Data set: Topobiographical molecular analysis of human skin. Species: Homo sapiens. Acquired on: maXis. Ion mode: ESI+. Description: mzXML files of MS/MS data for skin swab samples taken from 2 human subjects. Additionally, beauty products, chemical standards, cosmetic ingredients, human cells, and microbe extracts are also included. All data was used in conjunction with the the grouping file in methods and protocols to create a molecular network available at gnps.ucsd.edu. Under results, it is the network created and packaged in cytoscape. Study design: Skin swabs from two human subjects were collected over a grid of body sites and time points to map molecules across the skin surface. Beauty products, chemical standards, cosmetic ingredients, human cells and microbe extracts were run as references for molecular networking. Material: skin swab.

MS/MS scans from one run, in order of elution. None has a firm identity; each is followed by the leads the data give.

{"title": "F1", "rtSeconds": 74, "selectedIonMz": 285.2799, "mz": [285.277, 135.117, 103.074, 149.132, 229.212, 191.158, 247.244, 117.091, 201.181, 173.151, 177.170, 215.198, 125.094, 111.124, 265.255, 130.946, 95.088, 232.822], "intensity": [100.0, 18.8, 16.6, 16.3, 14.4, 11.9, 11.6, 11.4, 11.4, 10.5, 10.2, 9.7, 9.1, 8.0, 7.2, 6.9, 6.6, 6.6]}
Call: Best ion formula, uncertain: C18H37O2+.

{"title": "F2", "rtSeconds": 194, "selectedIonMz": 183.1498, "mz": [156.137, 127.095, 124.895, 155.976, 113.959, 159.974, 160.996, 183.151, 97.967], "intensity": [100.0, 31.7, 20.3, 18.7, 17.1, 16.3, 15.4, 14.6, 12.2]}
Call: The ion is C10H19N2O+. This scan alone may not settle the call.

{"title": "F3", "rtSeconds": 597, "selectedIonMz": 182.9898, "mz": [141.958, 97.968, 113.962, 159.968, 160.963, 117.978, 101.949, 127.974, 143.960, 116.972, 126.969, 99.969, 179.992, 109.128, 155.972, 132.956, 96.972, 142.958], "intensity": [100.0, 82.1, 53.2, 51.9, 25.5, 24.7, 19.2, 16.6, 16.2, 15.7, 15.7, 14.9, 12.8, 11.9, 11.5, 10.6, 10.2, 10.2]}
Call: Likely inorganic or metal-containing ion. Confidence 0.80.

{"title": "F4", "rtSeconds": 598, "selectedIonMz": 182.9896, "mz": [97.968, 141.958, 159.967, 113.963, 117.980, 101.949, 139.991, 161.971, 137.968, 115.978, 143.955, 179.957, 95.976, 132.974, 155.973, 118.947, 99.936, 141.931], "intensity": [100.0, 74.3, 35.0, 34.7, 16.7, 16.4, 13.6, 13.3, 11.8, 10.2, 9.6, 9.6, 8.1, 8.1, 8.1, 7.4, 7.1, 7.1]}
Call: Likely inorganic or metal-containing ion. Confidence 0.80.
